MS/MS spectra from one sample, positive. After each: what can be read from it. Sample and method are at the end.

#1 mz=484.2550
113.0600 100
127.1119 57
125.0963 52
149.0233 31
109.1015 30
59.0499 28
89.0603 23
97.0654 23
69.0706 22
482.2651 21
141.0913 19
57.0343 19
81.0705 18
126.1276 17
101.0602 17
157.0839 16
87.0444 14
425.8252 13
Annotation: By mass alone: 126.1276 C8H16N+, 89.0603 C4H9O2+, 87.0444 C4H7O2+, 81.0705 C6H9+, 69.0706 C5H9+, 59.0499 C3H7O+, 57.0343 C3H5O+. Often a marker: 89.0603 (polyethylene glycol unit); isomers are possible. Tentative formulas, best first: C24H38NO9+, score 0.20. Retention time: 3.2 min.

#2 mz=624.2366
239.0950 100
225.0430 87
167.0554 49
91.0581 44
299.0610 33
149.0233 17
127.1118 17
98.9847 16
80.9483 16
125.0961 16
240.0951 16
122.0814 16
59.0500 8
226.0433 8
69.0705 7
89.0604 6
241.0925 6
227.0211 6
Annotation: By mass alone: 122.0814 C4H12NO3+, 89.0604 C4H9O2+, 69.0705 C5H9+, 59.0500 C3H7O+. Retention time: 3.2 min.

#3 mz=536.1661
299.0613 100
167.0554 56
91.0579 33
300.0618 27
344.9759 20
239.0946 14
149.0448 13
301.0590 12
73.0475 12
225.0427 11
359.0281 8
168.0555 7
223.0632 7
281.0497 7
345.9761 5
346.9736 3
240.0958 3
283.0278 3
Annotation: Likely siloxane background ion. Estimated probability 0.95. Retention time: 3.2 min.

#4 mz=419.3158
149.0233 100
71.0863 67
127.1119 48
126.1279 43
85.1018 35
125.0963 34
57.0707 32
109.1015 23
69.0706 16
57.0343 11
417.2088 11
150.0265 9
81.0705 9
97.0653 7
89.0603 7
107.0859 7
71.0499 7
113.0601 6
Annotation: Ion C26H43O4+, likely [M+H]+ of C26H42O4; structure open. Estimated probability 0.84. Retention time: 3.2 min.
Candidates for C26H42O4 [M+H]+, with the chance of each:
- Diisononyl phthalate, CC(C)CCCCCCOC(=O)c1ccccc1C(=O)OCCCCCCC(C)C 16%
- Maxacalcitol, C=C1C(=CC=C2CCCC3(C)C2CCC3C(C)OCCC(C)(C)O)CC(O)CC1O 10%
- bis(3,7-dimethylocta-1,6-dien-3-yl) hexanedioate, C=CC(C)(CCC=C(C)C)OC(=O)CCCCC(=O)OC(C)(C=C)CCC=C(C)C 5%
- Bis(3,5,5-trimethylhexyl) phthalate, CC(CCOC(=O)c1ccccc1C(=O)OCCC(C)CC(C)(C)C)CC(C)(C)C 4%
- not listed 65%
Assigned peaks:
- 57.0343: C3H5O+
- 57.0707: C4H9+
- 69.0706: C5H9+
- 71.0499: C4H7O+
- 71.0863: C5H11+
- 81.0705: C6H9+
- 85.1018: C6H13+
- 97.0653: C6H9O+
- 107.0859: C8H11+
- 109.1015: C8H13+
- 113.0601: C6H9O2+
- 125.0963: C8H13O+
- 127.1119: C8H15O+

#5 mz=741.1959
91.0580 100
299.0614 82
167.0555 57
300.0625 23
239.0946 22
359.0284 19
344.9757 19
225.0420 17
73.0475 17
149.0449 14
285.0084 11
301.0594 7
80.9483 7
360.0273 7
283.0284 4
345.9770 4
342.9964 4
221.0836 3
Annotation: Likely siloxane background ion. Estimated probability 0.95. Retention time: 3.2 min.

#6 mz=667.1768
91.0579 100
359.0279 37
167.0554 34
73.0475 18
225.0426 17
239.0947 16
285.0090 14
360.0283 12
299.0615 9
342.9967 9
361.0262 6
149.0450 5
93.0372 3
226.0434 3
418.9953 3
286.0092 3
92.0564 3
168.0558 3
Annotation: Likely siloxane background ion. Estimated probability 0.95. Retention time: 3.2 min.

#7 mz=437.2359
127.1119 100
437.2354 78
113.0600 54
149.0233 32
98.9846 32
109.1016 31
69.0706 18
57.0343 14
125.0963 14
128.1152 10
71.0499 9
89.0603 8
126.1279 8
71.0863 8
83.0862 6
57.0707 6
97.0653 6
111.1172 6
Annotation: By mass alone: 126.1279 C8H16N+, 111.1172 C8H15+, 89.0603 C4H9O2+, 83.0862 C6H11+, 71.0863 C5H11+, 69.0706 C5H9+, 57.0707 C4H9+, 57.0343 C3H5O+. Tentative formulas, best first: C18H38NaO10+, score 0.09. Retention time: 3.2 min.

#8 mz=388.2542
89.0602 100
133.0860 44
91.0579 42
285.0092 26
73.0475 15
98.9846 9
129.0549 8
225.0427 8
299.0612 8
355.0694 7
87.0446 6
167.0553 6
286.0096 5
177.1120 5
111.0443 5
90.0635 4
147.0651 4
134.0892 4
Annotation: [M+NH4]+ of C16H34O9; a weak lead is Octaethylene glycol, OCCOCCOCCOCCOCCOCCOCCOCCO or something close to it. Estimated probability 0.67. Retention time: 3.2 min.
Candidates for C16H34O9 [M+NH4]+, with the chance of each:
- Octaethylene glycol, OCCOCCOCCOCCOCCOCCOCCOCCO 29%
- not listed 71%
Assigned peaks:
- 87.0446: C4H7O2+
- 89.0602: C4H9O2+
- 111.0443: C6H7O2+
- 129.0549: C6H9O3+
- 167.0553: C5H11O6+
- 177.1120: C8H17O4+

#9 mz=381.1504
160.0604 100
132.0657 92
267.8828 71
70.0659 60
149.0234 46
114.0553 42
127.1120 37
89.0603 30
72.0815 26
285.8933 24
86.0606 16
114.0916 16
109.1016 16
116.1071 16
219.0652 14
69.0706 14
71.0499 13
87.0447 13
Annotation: [M+H]+ of C14H24N2O10; probably EGTA, O=C(O)CN(CCOCCOCCN(CC(=O)O)CC(=O)O)CC(=O)O or a near isomer. Estimated probability 0.77. Retention time: 3.2 min.
Candidates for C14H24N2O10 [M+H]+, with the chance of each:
- EGTA, O=C(O)CN(CCOCCOCCN(CC(=O)O)CC(=O)O)CC(=O)O 25%
- not listed 75%
Assigned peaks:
- 69.0706: C5H9+
- 70.0659: C4H8N+
- 71.0499: C4H7O+
- 72.0815: C4H10N+
- 86.0606: C4H8NO+
- 87.0447: C4H7O2+
- 89.0603: C4H9O2+
- 109.1016: C8H13+
- 114.0553: C5H8NO2+
- 114.0916: C6H12NO+
- 116.1071: C6H14NO+
- 127.1120: C8H15O+
- 132.0657: C5H10NO3+
- 160.0604: C6H10NO4+
- 219.0652: C12H11O4+

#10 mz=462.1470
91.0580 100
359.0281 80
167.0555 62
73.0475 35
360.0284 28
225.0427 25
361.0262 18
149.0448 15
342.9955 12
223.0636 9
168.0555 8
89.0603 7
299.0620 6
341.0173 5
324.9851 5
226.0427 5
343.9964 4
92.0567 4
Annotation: Likely siloxane background ion. Estimated probability 0.95. Retention time: 3.3 min.

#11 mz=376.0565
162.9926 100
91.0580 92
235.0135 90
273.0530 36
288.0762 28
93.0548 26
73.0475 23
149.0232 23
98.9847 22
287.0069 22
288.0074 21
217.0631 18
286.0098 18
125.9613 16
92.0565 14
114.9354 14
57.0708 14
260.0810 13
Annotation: By mass alone: 93.0548 C3H9O3+, 57.0708 C4H9+. Retention time: 3.3 min.

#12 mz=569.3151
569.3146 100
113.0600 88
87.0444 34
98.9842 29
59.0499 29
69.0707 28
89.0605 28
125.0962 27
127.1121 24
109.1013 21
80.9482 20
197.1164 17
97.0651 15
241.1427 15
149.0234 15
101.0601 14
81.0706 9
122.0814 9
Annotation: Best ion formula, uncertain: C26H49O13+. Estimated probability 0.56. Retention time: 3.3 min.
Assigned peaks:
- 59.0499: C3H7O+
- 69.0707: C5H9+
- 81.0706: C6H9+
- 87.0444: C4H7O2+
- 89.0605: C4H9O2+
- 97.0651: C6H9O+
- 101.0601: C5H9O2+
- 109.1013: C8H13+
- 113.0600: C6H9O2+
- 125.0962: C8H13O+
- 127.1121: C8H15O+
- 197.1164: C11H17O3+
- 241.1427: C13H21O4+
- 569.3146: C26H49O13+ (precursor)

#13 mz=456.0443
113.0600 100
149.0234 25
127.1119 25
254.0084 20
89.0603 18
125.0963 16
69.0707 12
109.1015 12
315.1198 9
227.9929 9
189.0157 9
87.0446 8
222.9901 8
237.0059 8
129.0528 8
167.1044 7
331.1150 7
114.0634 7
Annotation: By mass alone: 89.0603 C4H9O2+, 87.0446 C4H7O2+, 69.0707 C5H9+. Often a marker: 89.0603 (polyethylene glycol unit); isomers are possible. Retention time: 3.3 min.

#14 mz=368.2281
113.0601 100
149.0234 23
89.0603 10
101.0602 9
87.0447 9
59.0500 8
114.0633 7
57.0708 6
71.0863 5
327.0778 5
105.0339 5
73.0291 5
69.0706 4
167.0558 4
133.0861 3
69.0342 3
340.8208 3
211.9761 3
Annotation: Ion C16H34NO8+, likely [M+NH4]+ of C16H30O8; structure open. Estimated probability 0.80. Retention time: 3.3 min.
Candidates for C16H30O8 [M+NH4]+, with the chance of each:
- C=C(C)C(=O)OCCOCCOCCOCCOCCOCCO 24%
- not listed 76%
Assigned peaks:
- 57.0708: C4H9+
- 59.0500: C3H7O+
- 69.0706: C5H9+
- 71.0863: C5H11+
- 73.0291: C3H5O2+
- 87.0447: C4H7O2+
- 89.0603: C4H9O2+
- 101.0602: C5H9O2+
- 105.0339: C7H5O+
- 113.0601: C6H9O2+

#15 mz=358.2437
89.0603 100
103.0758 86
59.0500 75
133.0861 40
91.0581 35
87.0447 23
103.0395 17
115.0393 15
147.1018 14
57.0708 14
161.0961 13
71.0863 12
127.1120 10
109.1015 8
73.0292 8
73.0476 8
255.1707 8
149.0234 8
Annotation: Tentatively COCCOCCOCCOCCOCCOCCOCCO (C15H32O8, [M+NH4]+). Likely class: Organooxygen compounds. Estimated probability 0.57. Retention time: 3.3 min.
Candidates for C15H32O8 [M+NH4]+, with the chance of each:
- COCCOCCOCCOCCOCCOCCOCCO 57%
- COCCOCCOCCOCOCCOCCOCCOC 3%
- not listed 40%
Assigned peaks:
- 57.0708: C4H9+
- 59.0500: C3H7O+
- 71.0863: C5H11+
- 73.0292: C3H5O2+
- 87.0447: C4H7O2+
- 89.0603: C4H9O2+
- 103.0395: C4H7O3+
- 103.0758: C5H11O2+
- 109.1015: C8H13+
- 115.0393: C5H7O3+
- 127.1120: C8H15O+
- 147.1018: C7H15O3+
- 161.0961: C11H13O+

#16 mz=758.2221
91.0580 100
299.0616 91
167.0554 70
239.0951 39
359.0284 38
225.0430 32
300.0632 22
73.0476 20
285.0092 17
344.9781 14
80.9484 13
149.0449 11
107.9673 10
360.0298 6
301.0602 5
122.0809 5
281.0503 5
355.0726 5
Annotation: Likely siloxane background ion. Estimated probability 0.95. Retention time: 3.3 min.

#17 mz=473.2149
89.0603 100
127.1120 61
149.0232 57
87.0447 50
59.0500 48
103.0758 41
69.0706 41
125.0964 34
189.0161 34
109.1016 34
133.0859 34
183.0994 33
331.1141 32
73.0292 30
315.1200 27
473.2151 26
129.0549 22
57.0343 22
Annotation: Ion C24H34NaO8+, likely [M+Na]+ of C24H34O8; structure open. Another ion of the same compound would help confirm this. Estimated probability 0.71. Retention time: 3.3 min.
Assigned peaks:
- 57.0343: C3H5O+
- 59.0500: C3H7O+
- 69.0706: C5H9+
- 73.0292: C3H5O2+
- 87.0447: C4H7O2+
- 89.0603: C4H9O2+
- 103.0758: C5H11O2+
- 109.1016: C8H13+
- 125.0964: C8H13O+
- 127.1120: C8H15O+
- 129.0549: C6H9O3+
- 183.0994: C8H16NaO3+
- 189.0161: C8H6NaO4+
- 315.1200: C16H20NaO5+
- 331.1141: C16H20NaO6+
- 473.2151: C24H34NaO8+ (precursor)

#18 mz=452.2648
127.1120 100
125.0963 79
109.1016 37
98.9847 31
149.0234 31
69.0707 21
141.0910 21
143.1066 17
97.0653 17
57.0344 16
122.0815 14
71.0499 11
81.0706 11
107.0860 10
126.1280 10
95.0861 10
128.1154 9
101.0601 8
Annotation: By mass alone: 126.1280 C8H16N+, 122.0815 C4H12NO3+, 81.0706 C6H9+, 69.0707 C5H9+, 57.0344 C3H5O+. Tentative formulas, best first: C24H38NO7+, score 0.41. Retention time: 3.3 min.

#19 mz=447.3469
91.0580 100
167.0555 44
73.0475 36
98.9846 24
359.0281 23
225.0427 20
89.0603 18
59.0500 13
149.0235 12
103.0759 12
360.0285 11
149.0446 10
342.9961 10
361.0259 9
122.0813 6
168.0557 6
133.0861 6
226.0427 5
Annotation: Likely siloxane background ion. This scan alone may not settle the call. Estimated probability 0.89. Retention time: 3.3 min.

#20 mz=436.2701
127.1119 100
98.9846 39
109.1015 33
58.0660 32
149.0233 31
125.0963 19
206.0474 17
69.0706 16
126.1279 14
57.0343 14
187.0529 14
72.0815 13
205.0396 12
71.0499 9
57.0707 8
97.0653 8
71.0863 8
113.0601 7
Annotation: By mass alone: 126.1279 C8H16N+, 72.0815 C4H10N+, 71.0863 C5H11+, 69.0706 C5H9+, 58.0660 C3H8N+, 57.0707 C4H9+, 57.0343 C3H5O+. Retention time: 3.3 min.

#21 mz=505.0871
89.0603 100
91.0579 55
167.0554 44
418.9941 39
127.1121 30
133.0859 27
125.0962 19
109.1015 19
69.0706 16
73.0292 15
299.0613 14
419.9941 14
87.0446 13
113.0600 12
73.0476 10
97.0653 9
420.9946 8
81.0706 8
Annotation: By mass alone: 89.0603 C4H9O2+, 87.0446 C4H7O2+, 81.0706 C6H9+, 73.0292 C3H5O2+, 69.0706 C5H9+. Often a marker: 89.0603 (polyethylene glycol unit); isomers are possible. Retention time: 3.3 min.

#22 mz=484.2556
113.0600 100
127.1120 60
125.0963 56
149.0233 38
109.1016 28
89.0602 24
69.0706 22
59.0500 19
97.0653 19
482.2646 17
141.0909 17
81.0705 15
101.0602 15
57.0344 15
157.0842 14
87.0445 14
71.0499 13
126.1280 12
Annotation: By mass alone: 126.1280 C8H16N+, 89.0602 C4H9O2+, 87.0445 C4H7O2+, 81.0705 C6H9+, 69.0706 C5H9+, 59.0500 C3H7O+, 57.0344 C3H5O+. Often a marker: 89.0602 (polyethylene glycol unit); isomers are possible. Tentative formulas, best first: C24H38NO9+, score 0.18. Retention time: 3.3 min.

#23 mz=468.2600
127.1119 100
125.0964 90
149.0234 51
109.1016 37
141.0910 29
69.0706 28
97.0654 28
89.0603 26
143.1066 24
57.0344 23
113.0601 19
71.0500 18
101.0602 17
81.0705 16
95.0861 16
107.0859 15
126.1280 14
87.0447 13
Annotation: Ion C24H38NO8+, likely [M+NH4]+ of C24H34O8; structure open. Estimated probability 0.82. Retention time: 3.3 min.
Assigned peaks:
- 57.0344: C3H5O+
- 69.0706: C5H9+
- 71.0500: C4H7O+
- 81.0705: C6H9+
- 87.0447: C4H7O2+
- 89.0603: C4H9O2+
- 95.0861: C7H11+
- 97.0654: C6H9O+
- 101.0602: C5H9O2+
- 107.0859: C8H11+
- 109.1016: C8H13+
- 113.0601: C6H9O2+
- 125.0964: C8H13O+
- 127.1119: C8H15O+
- 141.0910: C8H13O2+
- 143.1066: C8H15O2+

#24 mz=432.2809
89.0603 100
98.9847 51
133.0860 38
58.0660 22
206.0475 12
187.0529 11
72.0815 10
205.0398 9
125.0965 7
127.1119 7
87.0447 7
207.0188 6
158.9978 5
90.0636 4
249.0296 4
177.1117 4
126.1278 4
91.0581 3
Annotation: Best ion formula, uncertain: C18H42NO10+. Estimated probability 0.56. Retention time: 3.3 min.
Assigned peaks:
- 87.0447: C4H7O2+
- 89.0603: C4H9O2+
- 125.0965: C8H13O+
- 127.1119: C8H15O+
- 177.1117: C8H17O4+

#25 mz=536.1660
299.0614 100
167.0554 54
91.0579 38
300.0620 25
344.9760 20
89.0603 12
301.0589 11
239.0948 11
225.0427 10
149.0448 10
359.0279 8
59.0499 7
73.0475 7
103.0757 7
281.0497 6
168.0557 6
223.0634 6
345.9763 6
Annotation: Likely siloxane background ion. Estimated probability 0.95. Retention time: 3.4 min.

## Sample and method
Sample origin: Theonella swinhoei
Instrument: Q Exactive
Run details: strain: yellow chemotype
Project: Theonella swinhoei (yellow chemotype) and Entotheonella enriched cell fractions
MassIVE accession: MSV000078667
